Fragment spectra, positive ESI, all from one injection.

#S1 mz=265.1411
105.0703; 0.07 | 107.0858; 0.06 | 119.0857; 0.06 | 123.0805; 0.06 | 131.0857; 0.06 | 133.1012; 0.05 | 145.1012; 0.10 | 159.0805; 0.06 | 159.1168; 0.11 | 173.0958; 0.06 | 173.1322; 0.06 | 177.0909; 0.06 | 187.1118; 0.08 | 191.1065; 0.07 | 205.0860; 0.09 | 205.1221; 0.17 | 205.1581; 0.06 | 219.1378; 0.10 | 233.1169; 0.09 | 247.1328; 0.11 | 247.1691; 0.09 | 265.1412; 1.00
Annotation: Likely formula C13H22O4 ([M+Na]+, ion C13H22NaO4+). Another ion of the same compound would help confirm this. Confidence 0.84. RT = 7.6 min.
Assigned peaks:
- 105.0703 C8H9+
- 107.0858 C8H11+
- 119.0857 C9H11+
- 123.0805 C8H11O+
- 131.0857 C10H11+
- 145.1012 C11H13+
- 159.0805 C11H11O+
- 159.1168 C12H15+
- 173.0958 C12H13O+
- 173.1322 C13H17+
- 177.0909 C11H13O2+
- 187.1118 C13H15O+
- 191.1065 C12H15O2+
- 205.1221 C13H17O2+
- 265.1412 C13H22NaO4+ precursor

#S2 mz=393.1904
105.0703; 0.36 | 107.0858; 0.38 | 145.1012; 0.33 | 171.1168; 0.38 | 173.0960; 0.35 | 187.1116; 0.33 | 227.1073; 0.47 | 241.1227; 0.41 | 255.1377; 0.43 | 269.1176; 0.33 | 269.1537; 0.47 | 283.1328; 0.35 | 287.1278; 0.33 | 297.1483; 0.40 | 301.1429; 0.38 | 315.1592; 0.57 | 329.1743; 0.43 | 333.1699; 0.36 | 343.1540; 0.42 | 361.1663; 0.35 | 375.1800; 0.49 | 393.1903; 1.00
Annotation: Likely formula C21H28O7 ([M+H]+, ion C21H29O7+). Confidence 0.85. RT = 7.6 min.
Assigned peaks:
- 105.0703 C8H9+
- 107.0858 C8H11+
- 145.1012 C11H13+
- 171.1168 C13H15+
- 173.0960 C12H13O+
- 187.1116 C13H15O+
- 227.1073 C15H15O2+
- 241.1227 C16H17O2+
- 255.1377 C17H19O2+
- 269.1537 C18H21O2+
- 283.1328 C18H19O3+
- 287.1278 C17H19O4+
- 297.1483 C19H21O3+
- 315.1592 C19H23O4+
- 333.1699 C19H25O5+
- 343.1540 C20H23O5+
- 361.1663 C20H25O6+
- 393.1903 C21H29O7+ precursor

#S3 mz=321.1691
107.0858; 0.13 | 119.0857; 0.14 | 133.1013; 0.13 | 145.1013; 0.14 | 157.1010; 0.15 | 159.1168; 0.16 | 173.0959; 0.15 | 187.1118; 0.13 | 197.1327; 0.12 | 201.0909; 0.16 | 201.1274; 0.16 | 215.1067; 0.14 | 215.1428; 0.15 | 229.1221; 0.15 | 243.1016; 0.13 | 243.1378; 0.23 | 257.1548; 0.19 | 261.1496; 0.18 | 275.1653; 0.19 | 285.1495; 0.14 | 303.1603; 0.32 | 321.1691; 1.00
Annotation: Likely formula C18H24O5 ([M+H]+, ion C18H25O5+). Confidence 0.88. RT = 7.7 min.
Assigned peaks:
- 107.0858 C8H11+
- 119.0857 C9H11+
- 145.1013 C11H13+
- 157.1010 C12H13+
- 159.1168 C12H15+
- 173.0959 C12H13O+
- 187.1118 C13H15O+
- 197.1327 C15H17+
- 201.0909 C13H13O2+
- 201.1274 C14H17O+
- 215.1067 C14H15O2+
- 215.1428 C15H19O+
- 229.1221 C15H17O2+
- 243.1016 C15H15O3+
- 243.1378 C16H19O2+
- 257.1548 C17H21O2+
- 261.1496 C16H21O3+
- 275.1653 C17H23O3+
- 285.1495 C18H21O3+
- 303.1603 C18H23O4+
- 321.1691 C18H25O5+ precursor

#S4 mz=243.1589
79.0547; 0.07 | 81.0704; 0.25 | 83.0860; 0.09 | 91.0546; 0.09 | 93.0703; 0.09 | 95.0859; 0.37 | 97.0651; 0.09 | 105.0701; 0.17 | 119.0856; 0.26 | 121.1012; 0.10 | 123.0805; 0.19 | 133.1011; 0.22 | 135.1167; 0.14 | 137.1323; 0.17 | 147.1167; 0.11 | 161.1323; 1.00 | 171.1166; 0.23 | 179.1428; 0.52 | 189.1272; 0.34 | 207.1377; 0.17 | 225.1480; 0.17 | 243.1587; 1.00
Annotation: Likely formula C13H22O4 ([M+H]+, ion C13H23O4+). Likely class: Fatty Acyls. Confidence 0.97. RT = 7.8 min.
Assigned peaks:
- 79.0547 C6H7+
- 81.0704 C6H9+
- 83.0860 C6H11+
- 91.0546 C7H7+
- 93.0703 C7H9+
- 95.0859 C7H11+
- 97.0651 C6H9O+
- 105.0701 C8H9+
- 119.0856 C9H11+
- 121.1012 C9H13+
- 123.0805 C8H11O+
- 135.1167 C10H15+
- 137.1323 C10H17+
- 147.1167 C11H15+
- 161.1323 C12H17+
- 171.1166 C13H15+
- 179.1428 C12H19O+
- 189.1272 C13H17O+
- 207.1377 C13H19O2+
- 243.1587 C13H23O4+ precursor

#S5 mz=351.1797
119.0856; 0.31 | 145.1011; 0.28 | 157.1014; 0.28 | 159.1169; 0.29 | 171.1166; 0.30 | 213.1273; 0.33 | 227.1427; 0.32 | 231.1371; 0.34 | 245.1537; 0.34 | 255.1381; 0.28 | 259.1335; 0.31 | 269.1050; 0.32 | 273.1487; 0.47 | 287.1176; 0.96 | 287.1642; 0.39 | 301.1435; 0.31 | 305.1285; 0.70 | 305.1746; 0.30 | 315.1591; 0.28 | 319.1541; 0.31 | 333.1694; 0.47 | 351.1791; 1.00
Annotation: Likely formula C19H26O6 ([M+H]+, ion C19H27O6+). A better scan would help confirm this. Confidence 0.83. RT = 7.8 min.
Assigned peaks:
- 119.0856 C9H11+
- 145.1011 C11H13+
- 157.1014 C12H13+
- 159.1169 C12H15+
- 171.1166 C13H15+
- 213.1273 C15H17O+
- 227.1427 C16H19O+
- 245.1537 C16H21O2+
- 255.1381 C17H19O2+
- 259.1335 C16H19O3+
- 273.1487 C17H21O3+
- 287.1642 C18H23O3+
- 301.1435 C18H21O4+
- 305.1746 C18H25O4+
- 315.1591 C19H23O4+
- 319.1541 C18H23O5+
- 351.1791 C19H27O6+ precursor

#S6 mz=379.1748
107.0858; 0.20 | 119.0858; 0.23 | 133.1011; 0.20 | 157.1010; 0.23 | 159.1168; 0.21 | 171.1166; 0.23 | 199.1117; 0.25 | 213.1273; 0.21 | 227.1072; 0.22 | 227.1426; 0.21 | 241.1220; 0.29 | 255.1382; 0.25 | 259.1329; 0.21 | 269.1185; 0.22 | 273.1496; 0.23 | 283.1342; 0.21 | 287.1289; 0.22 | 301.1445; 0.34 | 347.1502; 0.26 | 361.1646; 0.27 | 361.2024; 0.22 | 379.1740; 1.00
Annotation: Likely formula C20H26O7 ([M+H]+, ion C20H27O7+). Confidence 0.89. RT = 7.8 min.
Assigned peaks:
- 107.0858 C8H11+
- 119.0858 C9H11+
- 157.1010 C12H13+
- 159.1168 C12H15+
- 171.1166 C13H15+
- 199.1117 C14H15O+
- 213.1273 C15H17O+
- 227.1072 C15H15O2+
- 227.1426 C16H19O+
- 241.1220 C16H17O2+
- 255.1382 C17H19O2+
- 259.1329 C16H19O3+
- 269.1185 C17H17O3+
- 273.1496 C17H21O3+
- 283.1342 C18H19O3+
- 287.1289 C17H19O4+
- 301.1445 C18H21O4+
- 347.1502 C19H23O6+
- 361.1646 C20H25O6+
- 379.1740 C20H27O7+ precursor

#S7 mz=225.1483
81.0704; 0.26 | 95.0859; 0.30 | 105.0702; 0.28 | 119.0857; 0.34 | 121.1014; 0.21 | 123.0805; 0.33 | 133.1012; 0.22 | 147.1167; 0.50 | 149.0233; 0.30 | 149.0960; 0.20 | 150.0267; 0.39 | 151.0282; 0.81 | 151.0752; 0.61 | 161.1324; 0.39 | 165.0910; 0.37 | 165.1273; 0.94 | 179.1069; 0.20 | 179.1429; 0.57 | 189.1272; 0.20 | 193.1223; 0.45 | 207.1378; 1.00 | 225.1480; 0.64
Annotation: Likely formula C13H20O3 ([M+H]+, ion C13H21O3+). Confidence 0.84. RT = 7.9 min.
Assigned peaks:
- 81.0704 C6H9+
- 95.0859 C7H11+
- 105.0702 C8H9+
- 119.0857 C9H11+
- 121.1014 C9H13+
- 123.0805 C8H11O+
- 147.1167 C11H15+
- 149.0960 C10H13O+
- 151.0752 C9H11O2+
- 161.1324 C12H17+
- 165.0910 C10H13O2+
- 165.1273 C11H17O+
- 179.1069 C11H15O2+
- 179.1429 C12H19O+
- 189.1272 C13H17O+
- 193.1223 C12H17O2+
- 207.1378 C13H19O2+
- 225.1480 C13H21O3+ precursor
Possible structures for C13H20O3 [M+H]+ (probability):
- Methyl jasmonate, CCC=CCC1C(=O)CCC1CC(=O)OC 0.29
- 2-[(1R,2R)-2-[(Z)-hex-2-enyl]-3-oxocyclopentyl]acetic acid, CCCC=CCC1C(=O)CCC1CC(=O)O 0.04
- other 0.67

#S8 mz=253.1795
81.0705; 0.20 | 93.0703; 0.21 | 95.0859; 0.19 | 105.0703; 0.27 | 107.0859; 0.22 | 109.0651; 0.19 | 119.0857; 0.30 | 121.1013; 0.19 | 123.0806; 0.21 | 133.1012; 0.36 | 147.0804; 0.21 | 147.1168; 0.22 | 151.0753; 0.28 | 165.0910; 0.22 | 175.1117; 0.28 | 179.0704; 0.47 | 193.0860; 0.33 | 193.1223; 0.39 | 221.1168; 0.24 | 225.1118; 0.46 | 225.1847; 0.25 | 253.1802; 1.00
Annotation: Ion formula C15H25O3+; adduct and structure open. Confidence 1.00. RT = 8.0 min.
Assigned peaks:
- 81.0705 C6H9+
- 93.0703 C7H9+
- 95.0859 C7H11+
- 105.0703 C8H9+
- 107.0859 C8H11+
- 109.0651 C7H9O+
- 119.0857 C9H11+
- 121.1013 C9H13+
- 123.0806 C8H11O+
- 147.1168 C11H15+
- 151.0753 C9H11O2+
- 165.0910 C10H13O2+
- 175.1117 C12H15O+
- 193.1223 C12H17O2+
- 225.1847 C14H25O2+
- 253.1802 C15H25O3+ precursor

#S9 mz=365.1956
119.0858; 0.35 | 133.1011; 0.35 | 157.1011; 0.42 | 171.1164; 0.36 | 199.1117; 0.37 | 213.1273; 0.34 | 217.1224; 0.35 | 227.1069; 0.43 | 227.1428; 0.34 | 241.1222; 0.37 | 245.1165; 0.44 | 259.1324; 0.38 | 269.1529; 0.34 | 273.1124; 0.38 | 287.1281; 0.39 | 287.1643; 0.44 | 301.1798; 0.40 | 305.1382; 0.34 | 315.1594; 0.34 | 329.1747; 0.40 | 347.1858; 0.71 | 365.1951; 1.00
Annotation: Likely formula C20H28O6 ([M+H]+, ion C20H29O6+). Confidence 0.84. RT = 8.1 min.
Assigned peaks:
- 119.0858 C9H11+
- 157.1011 C12H13+
- 171.1164 C13H15+
- 199.1117 C14H15O+
- 213.1273 C15H17O+
- 217.1224 C14H17O2+
- 227.1428 C16H19O+
- 287.1281 C17H19O4+
- 287.1643 C18H23O3+
- 301.1798 C19H25O3+
- 305.1382 C17H21O5+
- 315.1594 C19H23O4+
- 329.1747 C20H25O4+
- 347.1858 C20H27O5+
- 365.1951 C20H29O6+ precursor

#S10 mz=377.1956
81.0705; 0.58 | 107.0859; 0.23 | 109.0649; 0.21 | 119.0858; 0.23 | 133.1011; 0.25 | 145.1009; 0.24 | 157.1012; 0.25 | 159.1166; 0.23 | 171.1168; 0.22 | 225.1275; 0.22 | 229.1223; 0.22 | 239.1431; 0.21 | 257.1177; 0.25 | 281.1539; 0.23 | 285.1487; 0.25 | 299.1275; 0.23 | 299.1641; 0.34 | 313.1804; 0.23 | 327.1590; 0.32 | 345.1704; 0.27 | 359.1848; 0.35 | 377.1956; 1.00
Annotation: Likely formula C21H28O6 ([M+H]+, ion C21H29O6+). Confidence 0.85. RT = 8.1 min.
Assigned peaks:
- 81.0705 C6H9+
- 107.0859 C8H11+
- 109.0649 C7H9O+
- 119.0858 C9H11+
- 145.1009 C11H13+
- 157.1012 C12H13+
- 159.1166 C12H15+
- 171.1168 C13H15+
- 225.1275 C16H17O+
- 229.1223 C15H17O2+
- 239.1431 C17H19O+
- 257.1177 C16H17O3+
- 281.1539 C19H21O2+
- 285.1487 C18H21O3+
- 299.1641 C19H23O3+
- 313.1804 C20H25O3+
- 327.1590 C20H23O4+
- 345.1704 C20H25O5+
- 377.1956 C21H29O6+ precursor

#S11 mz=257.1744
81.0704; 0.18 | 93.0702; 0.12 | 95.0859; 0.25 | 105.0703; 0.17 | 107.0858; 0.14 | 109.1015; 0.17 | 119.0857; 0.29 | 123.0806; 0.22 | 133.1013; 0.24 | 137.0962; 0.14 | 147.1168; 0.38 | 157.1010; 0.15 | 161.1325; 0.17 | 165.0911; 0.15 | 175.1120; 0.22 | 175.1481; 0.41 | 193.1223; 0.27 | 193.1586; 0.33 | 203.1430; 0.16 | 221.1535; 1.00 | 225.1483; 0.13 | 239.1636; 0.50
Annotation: A weak lead: FA 14:2;O2, C14H24O4, [M+H]+. Confidence 0.63. RT = 8.1 min.
Assigned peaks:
- 81.0704 C6H9+
- 93.0702 C7H9+
- 95.0859 C7H11+
- 105.0703 C8H9+
- 107.0858 C8H11+
- 109.1015 C8H13+
- 119.0857 C9H11+
- 123.0806 C8H11O+
- 137.0962 C9H13O+
- 147.1168 C11H15+
- 157.1010 C12H13+
- 161.1325 C12H17+
- 175.1120 C12H15O+
- 175.1481 C13H19+
- 193.1223 C12H17O2+
- 193.1586 C13H21O+
- 203.1430 C14H19O+
- 221.1535 C14H21O2+
- 225.1483 C13H21O3+

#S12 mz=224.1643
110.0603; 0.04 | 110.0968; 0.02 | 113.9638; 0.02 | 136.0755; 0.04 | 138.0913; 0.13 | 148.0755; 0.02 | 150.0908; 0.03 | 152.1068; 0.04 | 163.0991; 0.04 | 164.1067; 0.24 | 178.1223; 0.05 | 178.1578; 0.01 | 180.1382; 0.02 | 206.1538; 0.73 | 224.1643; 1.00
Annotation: Likely formula C13H21NO2 ([M+H]+, ion C13H22NO2+). Confidence 0.84. RT = 8.2 min.
Assigned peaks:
- 110.0603 C6H8NO+
- 136.0755 C8H10NO+
- 138.0913 C8H12NO+
- 152.1068 C9H14NO+
- 164.1067 C10H14NO+
- 178.1223 C11H16NO+
- 206.1538 C13H20NO+
- 224.1643 C13H22NO2+ precursor

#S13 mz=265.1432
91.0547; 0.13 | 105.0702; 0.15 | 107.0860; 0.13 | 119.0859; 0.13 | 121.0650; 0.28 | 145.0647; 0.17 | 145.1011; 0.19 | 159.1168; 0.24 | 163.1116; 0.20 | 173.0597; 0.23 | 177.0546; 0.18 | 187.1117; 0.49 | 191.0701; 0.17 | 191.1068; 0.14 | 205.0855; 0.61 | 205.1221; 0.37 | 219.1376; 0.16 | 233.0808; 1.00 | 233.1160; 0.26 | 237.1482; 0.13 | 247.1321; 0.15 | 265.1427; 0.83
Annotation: Ion formula C15H21O4+; adduct and structure open. Confidence 1.00. RT = 8.3 min.
Assigned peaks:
- 91.0547 C7H7+
- 105.0702 C8H9+
- 107.0860 C8H11+
- 119.0859 C9H11+
- 121.0650 C8H9O+
- 145.0647 C10H9O+
- 145.1011 C11H13+
- 159.1168 C12H15+
- 163.1116 C11H15O+
- 177.0546 C10H9O3+
- 187.1117 C13H15O+
- 191.0701 C11H11O3+
- 191.1068 C12H15O2+
- 205.0855 C12H13O3+
- 205.1221 C13H17O2+
- 219.1376 C14H19O2+
- 237.1482 C14H21O3+
- 265.1427 C15H21O4+ precursor

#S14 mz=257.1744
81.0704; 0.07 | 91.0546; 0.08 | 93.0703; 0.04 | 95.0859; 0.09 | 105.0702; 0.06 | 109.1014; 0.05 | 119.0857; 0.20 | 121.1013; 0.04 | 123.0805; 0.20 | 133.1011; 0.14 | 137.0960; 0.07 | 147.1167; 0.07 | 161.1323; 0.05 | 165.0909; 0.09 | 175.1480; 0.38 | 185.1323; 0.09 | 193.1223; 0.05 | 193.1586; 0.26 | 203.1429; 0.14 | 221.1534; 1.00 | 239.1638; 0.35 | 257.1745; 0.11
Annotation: A weak lead: FA 14:2;O2, C14H24O4, [M+H]+. Confidence 0.64. RT = 8.3 min.
Assigned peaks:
- 81.0704 C6H9+
- 91.0546 C7H7+
- 93.0703 C7H9+
- 95.0859 C7H11+
- 105.0702 C8H9+
- 109.1014 C8H13+
- 119.0857 C9H11+
- 121.1013 C9H13+
- 123.0805 C8H11O+
- 137.0960 C9H13O+
- 147.1167 C11H15+
- 161.1323 C12H17+
- 175.1480 C13H19+
- 185.1323 C14H17+
- 193.1223 C12H17O2+
- 193.1586 C13H21O+
- 203.1429 C14H19O+
- 221.1534 C14H21O2+
- 239.1638 C14H23O3+
- 257.1745 C14H25O4+ precursor

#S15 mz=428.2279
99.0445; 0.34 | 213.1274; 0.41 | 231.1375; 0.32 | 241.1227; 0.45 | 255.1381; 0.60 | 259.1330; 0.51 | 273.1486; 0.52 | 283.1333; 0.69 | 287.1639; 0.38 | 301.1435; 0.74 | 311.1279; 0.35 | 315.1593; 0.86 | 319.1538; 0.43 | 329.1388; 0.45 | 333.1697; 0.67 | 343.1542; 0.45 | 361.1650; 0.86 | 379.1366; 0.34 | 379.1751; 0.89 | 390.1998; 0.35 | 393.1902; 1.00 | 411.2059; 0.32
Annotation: Likely formula C21H30O8 ([M+NH4]+, ion C21H34NO8+). Confidence 0.94. RT = 8.4 min.
Assigned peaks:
- 99.0445 C5H7O2+
- 213.1274 C15H17O+
- 283.1333 C18H19O3+
- 287.1639 C18H23O3+
- 301.1435 C18H21O4+
- 311.1279 C19H19O4+
- 315.1593 C19H23O4+
- 319.1538 C18H23O5+
- 329.1388 C19H21O5+
- 333.1697 C19H25O5+
- 343.1542 C20H23O5+
- 361.1650 C20H25O6+
- 379.1751 C20H27O7+

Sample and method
Source given for the study: environmental samples
Acquired on: Q Exactive
Material: seawater extracted on PPL resin
Dose: 0 ng
Setting: coastal seawater pier
Storage ph: 2
Time: 20 h
Treatment: xenobiotic mix spike
Project: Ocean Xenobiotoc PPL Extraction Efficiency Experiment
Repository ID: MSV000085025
